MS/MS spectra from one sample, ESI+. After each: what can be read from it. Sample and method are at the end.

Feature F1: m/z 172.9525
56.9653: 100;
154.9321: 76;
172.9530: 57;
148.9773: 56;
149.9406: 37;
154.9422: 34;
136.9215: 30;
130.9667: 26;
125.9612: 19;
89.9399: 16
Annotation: Likely inorganic or metal-containing ion. Observed at 0.4 min.

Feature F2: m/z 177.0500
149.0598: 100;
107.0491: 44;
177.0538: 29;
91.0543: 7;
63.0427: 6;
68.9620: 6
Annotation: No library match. No confident formula. Observed at 10.1 min.

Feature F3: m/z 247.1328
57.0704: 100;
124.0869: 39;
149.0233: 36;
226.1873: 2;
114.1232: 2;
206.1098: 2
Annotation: Fragment formulas: 149.0233 C8H5O3+, 57.0704 C4H9+. Tentative composition C15H19O3+. Observed at 8.6 min.

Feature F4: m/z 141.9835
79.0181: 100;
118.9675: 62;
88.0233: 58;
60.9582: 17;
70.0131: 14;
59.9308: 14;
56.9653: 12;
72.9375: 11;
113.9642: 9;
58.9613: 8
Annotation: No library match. No confident formula. Observed at 6.9 min.

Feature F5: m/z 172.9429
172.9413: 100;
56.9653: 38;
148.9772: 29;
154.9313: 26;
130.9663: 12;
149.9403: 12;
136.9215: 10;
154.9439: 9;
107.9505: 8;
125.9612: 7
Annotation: Likely inorganic or metal-containing ion. Observed at 0.4 min.

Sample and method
Source given for the study: C57BL/6N
Acquired on: Q Exactive
Study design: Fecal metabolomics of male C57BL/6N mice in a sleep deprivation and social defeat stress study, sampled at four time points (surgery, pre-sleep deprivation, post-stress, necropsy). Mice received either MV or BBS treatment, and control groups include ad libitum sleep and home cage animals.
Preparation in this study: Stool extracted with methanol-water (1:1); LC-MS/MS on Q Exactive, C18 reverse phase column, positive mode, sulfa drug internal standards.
Material: drinking water
Method: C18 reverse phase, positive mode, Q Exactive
Latitude and longitude as deposited: 42.06 N, 87.67 W
Time: pre sleep deprivation
Extract: methanol-water (1:1)
Dataset: ONR Primary - Stool
